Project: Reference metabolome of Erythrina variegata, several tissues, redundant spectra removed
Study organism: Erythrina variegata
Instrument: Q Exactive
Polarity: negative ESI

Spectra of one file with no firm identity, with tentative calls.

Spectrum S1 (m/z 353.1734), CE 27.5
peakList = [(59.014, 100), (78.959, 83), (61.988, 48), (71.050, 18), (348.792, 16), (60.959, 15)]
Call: Best ion formula, uncertain: C15H30O7P-. Confidence 0.74.
Fragment ions: 59.014: C2H3O2- | 71.050: C4H7O- | 78.959: O3P-

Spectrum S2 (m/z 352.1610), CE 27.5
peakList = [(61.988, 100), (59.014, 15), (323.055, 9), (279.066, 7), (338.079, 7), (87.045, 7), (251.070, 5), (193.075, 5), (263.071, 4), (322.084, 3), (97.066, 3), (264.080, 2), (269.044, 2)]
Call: Best ion formula, uncertain: C14H26NO9-. Confidence 0.79.
Fragment ions: 59.014: C2H3O2- | 87.045: C4H7O2-

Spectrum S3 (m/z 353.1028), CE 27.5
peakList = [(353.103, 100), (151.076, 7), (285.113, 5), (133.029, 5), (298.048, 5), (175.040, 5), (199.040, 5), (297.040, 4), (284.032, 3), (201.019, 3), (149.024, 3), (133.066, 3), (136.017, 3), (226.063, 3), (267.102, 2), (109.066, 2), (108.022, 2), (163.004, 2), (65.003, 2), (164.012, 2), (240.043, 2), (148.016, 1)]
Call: Tentatively Luteone, CC(C)=CCc1c(O)cc2occ(-c3ccc(O)cc3O)c(=O)c2c1O or a related isomer (C20H18O6, [M-H]-). Confidence 0.53.
Chance of each structure for C20H18O6 [M-H]-: Luteone, CC(C)=CCc1c(O)cc2occ(-c3ccc(O)cc3O)c(=O)c2c1O 0.13 | 2,3-Dehydrokievitone, CC(C)=CCc1c(O)cc(O)c2c(=O)c(-c3ccc(O)cc3O)coc12 0.08 | not listed 0.79
Fragment ions: 65.003: C4HO- | 108.022: C6H4O2-• | 109.066: C7H9O- | 133.029: C8H5O2- | 133.066: C9H9O- | 136.017: C7H4O3-• | 149.024: C8H5O3- | 151.076: C9H11O2- | 175.040: C10H7O3- | 199.040: C12H7O3- | 226.063: C14H10O3-• | 240.043: C14H8O4-• | 267.102: C17H15O3- (loss of C3H2O3) | 284.032: C15H8O6-• | 297.040: C16H9O6- (loss of C4H8) | 298.048: C16H10O6-• | 353.103: C20H17O6- (precursor)

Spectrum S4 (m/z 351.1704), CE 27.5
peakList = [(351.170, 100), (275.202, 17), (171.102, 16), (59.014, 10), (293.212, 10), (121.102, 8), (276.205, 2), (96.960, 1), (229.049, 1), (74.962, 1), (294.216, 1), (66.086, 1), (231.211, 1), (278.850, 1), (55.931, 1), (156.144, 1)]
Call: By mass alone: 121.102 C9H13-, 59.014 C2H3O2-. No confident formula. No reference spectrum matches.

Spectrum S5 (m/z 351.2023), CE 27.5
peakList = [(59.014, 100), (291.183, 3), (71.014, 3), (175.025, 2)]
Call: [M+CH3COO]- of C14H28O6; probably Octyl beta-D-glucopyranoside, CCCCCCCCOC1OC(CO)C(O)C(O)C1O or a near isomer. Confidence 0.71.
Chance of each structure for C14H28O6 [M+CH3COO]-: Octyl beta-D-glucopyranoside, CCCCCCCCOC1OC(CO)C(O)C(O)C1O 0.30 | CCCCCC(CC)OC1OC(CO)C(O)C(O)C1O 0.03 | not listed 0.67
Fragment ions: 59.014: C2H3O2-

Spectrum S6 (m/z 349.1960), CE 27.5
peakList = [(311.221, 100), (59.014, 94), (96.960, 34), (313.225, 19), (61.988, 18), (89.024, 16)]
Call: By mass alone: 89.024 C3H5O3-, 59.014 C2H3O2-. No confident formula. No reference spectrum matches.

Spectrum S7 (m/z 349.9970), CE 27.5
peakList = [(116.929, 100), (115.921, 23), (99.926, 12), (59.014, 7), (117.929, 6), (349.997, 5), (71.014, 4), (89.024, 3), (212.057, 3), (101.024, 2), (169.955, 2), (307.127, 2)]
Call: Reads as inorganic or metal-containing ion. Confidence 0.80.

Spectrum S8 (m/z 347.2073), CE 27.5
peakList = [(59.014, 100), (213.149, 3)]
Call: Best ion formula, uncertain: C17H31O7-. Confidence 0.74.
Fragment ions: 59.014: C2H3O2-

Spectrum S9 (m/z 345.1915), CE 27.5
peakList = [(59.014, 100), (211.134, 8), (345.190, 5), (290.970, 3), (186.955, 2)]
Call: Best ion formula, uncertain: C17H29O7-. Confidence 0.64.
Fragment ions: 59.014: C2H3O2- | 211.134: C12H19O3- | 345.190: C17H29O7- (precursor)

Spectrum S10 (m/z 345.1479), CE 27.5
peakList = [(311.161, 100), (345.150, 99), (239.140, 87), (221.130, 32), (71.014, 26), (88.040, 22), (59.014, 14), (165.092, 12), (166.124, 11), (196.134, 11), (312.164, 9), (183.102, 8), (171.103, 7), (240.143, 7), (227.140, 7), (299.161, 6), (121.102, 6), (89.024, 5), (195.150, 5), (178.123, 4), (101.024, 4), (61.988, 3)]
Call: Neutral losses: H2S to 311.161. By mass alone: 171.103 C9H15O3-, 121.102 C9H13-, 89.024 C3H5O3-, 88.040 C3H6NO2-, 71.014 C3H3O2-, 59.014 C2H3O2-. Ranked ion formulas (unconfirmed): C15H25N2O5S-, score 0.15. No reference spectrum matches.

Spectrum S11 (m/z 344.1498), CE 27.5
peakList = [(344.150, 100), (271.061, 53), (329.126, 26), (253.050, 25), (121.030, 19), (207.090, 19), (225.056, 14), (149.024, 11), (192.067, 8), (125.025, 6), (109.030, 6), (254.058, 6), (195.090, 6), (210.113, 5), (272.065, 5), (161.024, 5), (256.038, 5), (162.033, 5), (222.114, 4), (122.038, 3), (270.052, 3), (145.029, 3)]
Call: Best ion formula, uncertain: C19H22NO5-. Confidence 0.84.
Fragment ions: 109.030: C6H5O2- | 121.030: C7H5O2- | 125.025: C6H5O3- | 145.029: C9H5O2- | 149.024: C8H5O3- | 161.024: C9H5O3- | 192.067: C10H10NO3- | 195.090: C10H13NO3-• | 207.090: C11H13NO3-• | 210.113: C11H16NO3- | 222.114: C12H16NO3- | 225.056: C14H9O3- | 271.061: C15H11O5- (loss of C4H11N) | 329.126: C18H19NO5-• | 344.150: C19H22NO5- (precursor)

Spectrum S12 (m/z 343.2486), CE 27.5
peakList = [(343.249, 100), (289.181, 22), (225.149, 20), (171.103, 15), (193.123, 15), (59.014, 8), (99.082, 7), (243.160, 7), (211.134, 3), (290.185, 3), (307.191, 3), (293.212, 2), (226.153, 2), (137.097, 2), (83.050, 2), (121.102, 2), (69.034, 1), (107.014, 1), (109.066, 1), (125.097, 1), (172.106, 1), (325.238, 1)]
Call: The ion is C19H35O5-. Class: Fatty Acyls. Confidence 1.00.
Fragment ions: 59.014: C2H3O2- | 69.034: C4H5O- | 83.050: C5H7O- | 99.082: C6H11O- | 109.066: C7H9O- | 121.102: C9H13- | 125.097: C8H13O- | 137.097: C9H13O- | 171.103: C9H15O3- | 211.134: C12H19O3- | 225.149: C13H21O3- | 243.160: C13H23O4- | 293.212: C18H29O3- (loss of CH6O2) | 325.238: C19H33O4- (loss of H2O) | 343.249: C19H35O5- (precursor)

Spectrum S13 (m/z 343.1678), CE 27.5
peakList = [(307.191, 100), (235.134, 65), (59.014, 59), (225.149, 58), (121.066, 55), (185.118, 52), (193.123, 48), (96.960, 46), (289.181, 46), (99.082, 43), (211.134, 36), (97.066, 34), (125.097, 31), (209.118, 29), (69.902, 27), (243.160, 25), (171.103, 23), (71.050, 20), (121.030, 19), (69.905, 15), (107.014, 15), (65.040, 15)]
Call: Best ion formula, uncertain: C18H28ClO4-. Confidence 0.84.
Fragment ions: 59.014: C2H3O2- | 65.040: C5H5- | 71.050: C4H7O- | 97.066: C6H9O- | 99.082: C6H11O- | 121.030: C7H5O2- | 121.066: C8H9O- | 125.097: C8H13O- | 171.103: C9H15O3- | 185.118: C10H17O3- | 193.123: C12H17O2- | 209.118: C12H17O3- | 211.134: C12H19O3- | 225.149: C13H21O3- | 235.134: C14H19O3- | 243.160: C13H23O4- | 289.181: C18H25O3- (loss of H3ClO) | 307.191: C18H27O4- (loss of HCl)

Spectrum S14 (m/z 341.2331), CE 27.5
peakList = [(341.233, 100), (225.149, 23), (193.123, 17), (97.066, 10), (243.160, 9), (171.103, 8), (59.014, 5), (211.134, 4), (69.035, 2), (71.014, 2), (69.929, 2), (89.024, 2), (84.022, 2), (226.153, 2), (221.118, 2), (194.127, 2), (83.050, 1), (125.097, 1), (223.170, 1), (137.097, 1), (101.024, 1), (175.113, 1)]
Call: Tentatively the lipid FA 18:2;O3 methyl ester (C19H34O5, [M-H]-). Confidence 0.57.
Fragment ions: 59.014: C2H3O2- | 69.035: C4H5O- | 71.014: C3H3O2- | 83.050: C5H7O- | 89.024: C3H5O3- | 97.066: C6H9O- | 101.024: C4H5O3- | 125.097: C8H13O- | 137.097: C9H13O- | 171.103: C9H15O3- | 175.113: C12H15O- | 193.123: C12H17O2- | 211.134: C12H19O3- | 223.170: C14H23O2- | 225.149: C13H21O3- | 243.160: C13H23O4- (loss of C6H10O) | 341.233: C19H33O5- (precursor)

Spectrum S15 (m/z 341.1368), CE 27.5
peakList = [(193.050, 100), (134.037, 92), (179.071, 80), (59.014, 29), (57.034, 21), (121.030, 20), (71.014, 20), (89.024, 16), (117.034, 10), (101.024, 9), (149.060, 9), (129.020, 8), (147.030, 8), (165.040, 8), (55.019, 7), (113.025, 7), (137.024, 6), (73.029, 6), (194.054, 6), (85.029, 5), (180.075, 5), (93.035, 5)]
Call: Ranked ion formulas (unconfirmed): C13H26O8P-, score 0.74. If C13H26O8P-: fragment formulas: 193.050 C10H9O4-, 179.071 C10H11O3-, 149.060 C9H9O2-, 147.030 C5H7O5-, 137.024 C7H5O3-, 129.020 C5H5O4-, 121.030 C7H5O2-, 117.034 C8H5O-, 113.025 C5H5O3-, 101.024 C4H5O3-, 93.035 C6H5O-, 89.024 C3H5O3-, 85.029 C4H5O2-, 73.029 C3H5O2-, 71.014 C3H3O2-, 59.014 C2H3O2-, 57.034 C3H5O-, 55.019 C3H3O-. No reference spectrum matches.

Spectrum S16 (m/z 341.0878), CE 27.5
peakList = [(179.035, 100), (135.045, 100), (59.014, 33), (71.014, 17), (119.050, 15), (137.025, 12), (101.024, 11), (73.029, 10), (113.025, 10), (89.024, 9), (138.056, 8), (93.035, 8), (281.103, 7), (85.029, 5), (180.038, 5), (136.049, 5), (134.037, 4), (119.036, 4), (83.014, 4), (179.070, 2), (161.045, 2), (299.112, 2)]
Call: [M-H]- of C15H18O9; probably Caffeic acid 3-glucoside, O=C(O)C=Cc1ccc(O)c(OC2OC(CO)C(O)C(O)C2O)c1 or a near isomer. Class: Organooxygen compounds. Confidence 0.83.
Chance of each structure for C15H18O9 [M-H]-: Glucocaffeic acid, O=C(O)C=Cc1ccc(OC2OC(CO)C(O)C(O)C2O)c(O)c1 0.10 | Caffeic acid hexoside, O=C(C=Cc1ccc(O)c(O)c1)OC1OC(CO)C(O)C(O)C1O 0.10 | Caffeic acid 3-glucoside, O=C(O)C=Cc1ccc(O)c(OC2OC(CO)C(O)C(O)C2O)c1 0.06 | not listed 0.74
Fragment ions: 59.014: C2H3O2- | 71.014: C3H3O2- | 73.029: C3H5O2- | 85.029: C4H5O2- | 89.024: C3H5O3- | 93.035: C6H5O- | 101.024: C4H5O3- | 113.025: C5H5O3- | 119.050: C8H7O- | 135.045: C8H7O2- | 137.025: C7H5O3- | 179.035: C9H7O4-

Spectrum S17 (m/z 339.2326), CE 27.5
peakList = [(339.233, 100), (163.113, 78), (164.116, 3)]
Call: Likely 2,2`-Methylenebis(6-tert-butyl-p-cresol), Cc1cc(Cc2cc(C)cc(C(C)(C)C)c2O)c(O)c(C(C)(C)C)c1 (C23H32O2, [M-H]-). Class: Benzene and substituted derivatives. Confidence 0.88.
Chance of each structure for C23H32O2 [M-H]-: 2,2`-Methylenebis(6-tert-butyl-p-cresol), Cc1cc(Cc2cc(C)cc(C(C)(C)C)c2O)c(O)c(C(C)(C)C)c1 0.88 | not listed 0.12
Fragment ions: 163.113: C11H15O- from *c1cc(C)cc(C(C)(C)C)c1O | 339.233: C23H31O2- (precursor)

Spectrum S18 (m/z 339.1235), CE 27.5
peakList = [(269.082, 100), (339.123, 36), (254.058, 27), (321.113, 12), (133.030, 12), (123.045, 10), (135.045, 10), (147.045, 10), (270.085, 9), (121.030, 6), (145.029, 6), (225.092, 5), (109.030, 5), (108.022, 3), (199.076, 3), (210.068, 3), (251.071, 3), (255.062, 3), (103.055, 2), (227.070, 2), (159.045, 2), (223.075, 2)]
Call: Tentatively Dolichin B, C=C(C)C(O)Cc1c(O)ccc2c1OC1c3ccc(O)cc3OCC21 or a related isomer (C20H20O5, [M-H]-). Confidence 0.51.
Chance of each structure for C20H20O5 [M-H]-: Dolichin B, C=C(C)C(O)Cc1c(O)ccc2c1OC1c3ccc(O)cc3OCC21 0.39 | not listed 0.61
Fragment ions: 109.030: C6H5O2- | 121.030: C7H5O2- | 123.045: C7H7O2- | 133.030: C8H5O2- | 135.045: C8H7O2- | 145.029: C9H5O2- | 147.045: C9H7O2- | 225.092: C15H13O2- | 254.058: C15H10O4-• | 269.082: C16H13O4- (loss of C4H6O) | 321.113: C20H17O4- (loss of H2O) | 339.123: C20H19O5- (precursor)

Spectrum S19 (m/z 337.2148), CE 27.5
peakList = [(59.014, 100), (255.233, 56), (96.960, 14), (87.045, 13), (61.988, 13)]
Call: Ranked ion formulas (unconfirmed): C16H34O5P-, score 0.72. If C16H34O5P-: peaks explained: 255.233 C16H31O2-, 87.045 C4H7O2-, 59.014 C2H3O2-. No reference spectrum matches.

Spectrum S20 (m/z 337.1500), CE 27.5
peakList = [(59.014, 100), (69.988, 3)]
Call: Best ion formula, uncertain: C14H25O9-. Confidence 0.81.
Fragment ions: 59.014: C2H3O2-

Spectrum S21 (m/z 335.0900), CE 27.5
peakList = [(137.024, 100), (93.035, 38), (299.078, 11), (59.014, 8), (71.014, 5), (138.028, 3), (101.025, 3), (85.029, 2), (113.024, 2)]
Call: Ranked ion formulas (unconfirmed): C13H20O8P-, score 0.84. If C13H20O8P-: fragment formulas: 137.024 C7H5O3-, 93.035 C6H5O-, 71.014 C3H3O2-, 59.014 C2H3O2-. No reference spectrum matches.

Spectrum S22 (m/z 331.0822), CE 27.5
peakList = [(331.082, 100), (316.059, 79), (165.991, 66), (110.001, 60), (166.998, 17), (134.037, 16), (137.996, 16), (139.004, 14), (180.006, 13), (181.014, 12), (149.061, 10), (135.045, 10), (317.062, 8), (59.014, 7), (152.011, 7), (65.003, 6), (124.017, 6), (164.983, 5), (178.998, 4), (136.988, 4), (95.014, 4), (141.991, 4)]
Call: Tentatively COc1ccc(C2CC(=O)c3c(cc(O)c(OC)c3O)O2)cc1O or a related isomer (C17H16O7, [M-H]-). Class: Flavonoids. Confidence 0.52.
Fragment ions: 59.014: C2H3O2- | 65.003: C4HO- | 95.014: C5H3O2- | 134.037: C8H6O2-• | 135.045: C8H7O2- | 149.061: C9H9O2- | 181.014: C8H5O5- | 316.059: C16H12O7-• | 331.082: C17H15O7- (precursor)
